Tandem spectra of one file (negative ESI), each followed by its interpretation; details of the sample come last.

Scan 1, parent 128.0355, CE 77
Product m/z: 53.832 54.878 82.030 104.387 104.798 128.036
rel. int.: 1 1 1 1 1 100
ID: Ion formula C5H6NO3-; adduct and structure open. A better scan would help confirm this. It comes off at 469 s.

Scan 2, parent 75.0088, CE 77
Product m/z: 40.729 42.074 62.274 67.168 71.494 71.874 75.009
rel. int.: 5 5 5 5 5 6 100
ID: Ion formula C2H3O3-; adduct and structure open. A better scan would help confirm this. It comes off at 469 s.

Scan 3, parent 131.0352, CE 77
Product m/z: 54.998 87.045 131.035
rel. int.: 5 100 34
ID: Likely formula C5H8O4 ([M-H]-, ion C5H7O4-). A better scan would help confirm this. (p = 0.91). It comes off at 469 s.
Assigned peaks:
- 87.045 C4H7O2- (loss of CO2)
- 131.035 precursor
Candidates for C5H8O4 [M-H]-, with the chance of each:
- Glutaric acid, O=C(O)CCCC(=O)O: 0.32
- 2-hydroxy-2-methyl-3-oxobutanoic acid, CC(=O)C(C)(O)C(=O)O: 0.08
- Methylsuccinic acid, CC(CC(=O)O)C(=O)O: 0.07
- something else: 0.53

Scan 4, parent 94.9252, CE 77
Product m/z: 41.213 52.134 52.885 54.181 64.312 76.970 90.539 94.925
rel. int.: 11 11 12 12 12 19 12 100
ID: Reads as inorganic or metal-containing ion. A better scan would help confirm this. (p = 0.78). It comes off at 469 s.

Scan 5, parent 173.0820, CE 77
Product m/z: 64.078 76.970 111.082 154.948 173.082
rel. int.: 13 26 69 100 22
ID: Likely formula C8H14O4 ([M-H]-, ion C8H13O4-). The spectrum may be mixed. It comes off at 470 s.

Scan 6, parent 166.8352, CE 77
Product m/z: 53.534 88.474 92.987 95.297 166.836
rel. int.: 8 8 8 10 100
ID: Reads as inorganic or metal-containing ion. A better scan would help confirm this. (p = 0.78). It comes off at 471 s.

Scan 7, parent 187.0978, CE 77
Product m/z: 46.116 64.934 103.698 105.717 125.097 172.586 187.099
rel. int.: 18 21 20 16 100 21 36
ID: Likely formula C9H16O4 ([M-H]-, ion C9H15O4-). A better scan would help confirm this. (p = 0.90). It comes off at 471 s.
Assigned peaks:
- 125.097 C8H13O- (loss of CH2O3)
- 187.099 precursor
Candidates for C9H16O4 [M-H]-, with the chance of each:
- Azelaic acid, O=C(O)CCCCCCCC(=O)O: 0.43
- something else: 0.57

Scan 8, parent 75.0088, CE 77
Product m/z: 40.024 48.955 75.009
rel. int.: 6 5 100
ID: Ion formula C2H3O3-; adduct and structure open. A better scan would help confirm this. It comes off at 473 s.

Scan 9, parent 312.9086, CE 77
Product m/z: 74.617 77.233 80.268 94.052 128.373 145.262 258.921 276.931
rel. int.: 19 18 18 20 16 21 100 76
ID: Reads as inorganic or metal-containing ion. A better scan would help confirm this. (p = 0.78). It comes off at 473 s.

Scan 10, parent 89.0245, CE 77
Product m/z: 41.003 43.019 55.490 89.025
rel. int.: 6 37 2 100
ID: Ion formula C3H5O3-; adduct and structure open. (p = 1.00). It comes off at 474 s.
Assigned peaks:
- 41.003 C2HO- (loss of CH4O2)
- 43.019 C2H3O- (loss of CH2O2)
- 89.025 precursor

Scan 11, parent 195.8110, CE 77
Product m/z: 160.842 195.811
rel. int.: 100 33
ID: Reads as inorganic or metal-containing ion. A better scan would help confirm this. (p = 0.78). It comes off at 474 s.

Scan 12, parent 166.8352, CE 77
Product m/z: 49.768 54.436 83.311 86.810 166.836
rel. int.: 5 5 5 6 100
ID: Reads as inorganic or metal-containing ion. A better scan would help confirm this. (p = 0.78). It comes off at 474 s.

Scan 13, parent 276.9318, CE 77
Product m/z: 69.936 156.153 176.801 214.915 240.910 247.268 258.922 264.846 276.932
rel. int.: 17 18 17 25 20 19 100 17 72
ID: Precursor loses H2O to 258.922, 2 H2O to 240.910. It comes off at 476 s.

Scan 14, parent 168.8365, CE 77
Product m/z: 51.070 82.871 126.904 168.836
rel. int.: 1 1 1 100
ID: Reads as inorganic or metal-containing ion. A better scan would help confirm this. (p = 0.77). It comes off at 476 s.

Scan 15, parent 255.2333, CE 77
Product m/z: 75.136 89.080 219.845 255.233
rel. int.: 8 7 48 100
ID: Ion formula C16H31O2-; adduct and structure open. A better scan would help confirm this. It comes off at 476 s.

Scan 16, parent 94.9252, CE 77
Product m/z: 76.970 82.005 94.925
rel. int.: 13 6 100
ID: Reads as inorganic or metal-containing ion. A better scan would help confirm this. (p = 0.78). It comes off at 477 s.

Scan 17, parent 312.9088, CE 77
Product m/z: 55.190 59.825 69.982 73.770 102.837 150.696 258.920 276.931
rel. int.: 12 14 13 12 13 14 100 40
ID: Reads as inorganic or metal-containing ion. A better scan would help confirm this. (p = 0.78). It comes off at 477 s.

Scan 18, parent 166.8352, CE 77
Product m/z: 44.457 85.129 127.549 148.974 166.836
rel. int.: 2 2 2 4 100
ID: Reads as inorganic or metal-containing ion. A better scan would help confirm this. (p = 0.78). It comes off at 478 s.

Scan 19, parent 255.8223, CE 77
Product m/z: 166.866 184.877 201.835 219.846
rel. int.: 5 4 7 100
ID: Reads as inorganic or metal-containing ion. (p = 0.80). It comes off at 479 s.

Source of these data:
MS platform: Thermo Orbitrap Exploris 240
Sample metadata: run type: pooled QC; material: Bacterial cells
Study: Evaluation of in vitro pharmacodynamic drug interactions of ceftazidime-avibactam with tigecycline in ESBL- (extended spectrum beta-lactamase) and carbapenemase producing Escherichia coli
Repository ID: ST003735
